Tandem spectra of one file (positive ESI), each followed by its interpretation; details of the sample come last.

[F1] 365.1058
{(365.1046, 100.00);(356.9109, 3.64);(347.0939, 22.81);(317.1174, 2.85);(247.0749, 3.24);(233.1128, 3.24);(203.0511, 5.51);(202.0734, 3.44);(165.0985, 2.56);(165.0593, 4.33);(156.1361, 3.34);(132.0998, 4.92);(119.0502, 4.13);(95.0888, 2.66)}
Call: Ion formula C12H22NaO11+; adduct and structure open. A better scan would help confirm this. Retention 31 s.

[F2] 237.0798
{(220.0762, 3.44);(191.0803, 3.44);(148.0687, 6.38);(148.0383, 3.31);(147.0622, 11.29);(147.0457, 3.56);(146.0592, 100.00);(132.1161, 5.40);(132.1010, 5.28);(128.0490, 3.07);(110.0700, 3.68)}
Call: Formula candidates: C12H14ClN2O+ (45% of fragment height); C10H13N4OS+ (50% of fragment height). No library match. Retention 41 s.

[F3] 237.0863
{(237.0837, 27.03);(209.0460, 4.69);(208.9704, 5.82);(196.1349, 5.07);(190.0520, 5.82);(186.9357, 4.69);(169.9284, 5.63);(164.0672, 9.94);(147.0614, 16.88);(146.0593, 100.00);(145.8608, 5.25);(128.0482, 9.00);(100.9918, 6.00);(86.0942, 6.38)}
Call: Ion formula C11H13N2O4+; adduct and structure open. A better scan would help confirm this. Confidence 0.91. Retention 47 s.
Fragment ions: m/z 128.0482 C9H6N+ (loss of C2H7NO4); m/z 146.0593 C9H8NO+ (loss of C2H5NO3); m/z 237.0837 C11H13N2O4+ (precursor)

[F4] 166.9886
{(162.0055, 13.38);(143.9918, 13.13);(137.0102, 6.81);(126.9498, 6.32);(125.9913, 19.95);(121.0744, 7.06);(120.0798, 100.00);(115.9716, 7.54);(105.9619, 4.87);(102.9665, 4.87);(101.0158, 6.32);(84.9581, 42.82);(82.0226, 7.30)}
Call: Reads as inorganic or metal-containing ion. Confidence 0.80. Retention 98 s.

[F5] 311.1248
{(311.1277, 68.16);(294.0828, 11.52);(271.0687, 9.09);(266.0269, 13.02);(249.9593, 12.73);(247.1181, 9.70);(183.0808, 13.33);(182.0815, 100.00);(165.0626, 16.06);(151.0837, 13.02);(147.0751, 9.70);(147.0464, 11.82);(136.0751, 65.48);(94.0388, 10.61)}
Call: Losses from the precursor: C5H7NO3 to 182.0815. Fragments with one fitting formula: 147.0751 C5H11N2O3+, 94.0388 C4H4N3+. No confident formula. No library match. Retention 119 s.

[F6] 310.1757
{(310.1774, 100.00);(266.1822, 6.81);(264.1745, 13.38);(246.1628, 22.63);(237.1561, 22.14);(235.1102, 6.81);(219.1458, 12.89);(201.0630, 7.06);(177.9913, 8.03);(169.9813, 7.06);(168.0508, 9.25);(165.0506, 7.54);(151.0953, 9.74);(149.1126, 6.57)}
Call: No confident formula. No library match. Retention 123 s.

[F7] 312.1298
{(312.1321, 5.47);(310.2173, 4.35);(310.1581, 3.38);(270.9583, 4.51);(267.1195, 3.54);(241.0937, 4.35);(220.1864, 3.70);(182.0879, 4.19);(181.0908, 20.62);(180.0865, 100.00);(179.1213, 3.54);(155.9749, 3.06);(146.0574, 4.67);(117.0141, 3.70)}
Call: C12H18N5O5+; most likely C12H17N5O5 as [M+H]+. No structure assigned. Likely class: Purine nucleosides. Confidence 0.88. Retention 131 s.
Structure candidates for C12H17N5O5 [M+H]+, most likely first: N2,N2-Dimethylguanosine, CN(C)c1nc2c(ncn2C2OC(CO)C(O)C2O)c(=O)[nH]1 (30%); COC1OC(n2cnc3c(=O)[nH]c(N(C)C)nc32)C(O)C1O (3%); not listed (67%)
Fragment ions: m/z 180.0865 C7H10N5O+ (loss of C5H8O4); m/z 312.1321 C12H18N5O5+ (precursor)

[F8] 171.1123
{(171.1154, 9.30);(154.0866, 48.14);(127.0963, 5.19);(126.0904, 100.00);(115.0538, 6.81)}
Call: Best ion formula, uncertain: C8H15N2O2+. This ion alone may not settle the call. Confidence 0.84. Retention 135 s.
Fragment ions: m/z 126.0904 C7H12NO+ (loss of CH3NO)

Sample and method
Organism or sample type: Homo sapiens
MS platform: maXis impact HD
Material: stool (fecal swab)
Method: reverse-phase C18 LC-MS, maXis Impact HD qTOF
Extract: 90% ethanol-water
Data set: American Gut Phase 1 - Metabolomics
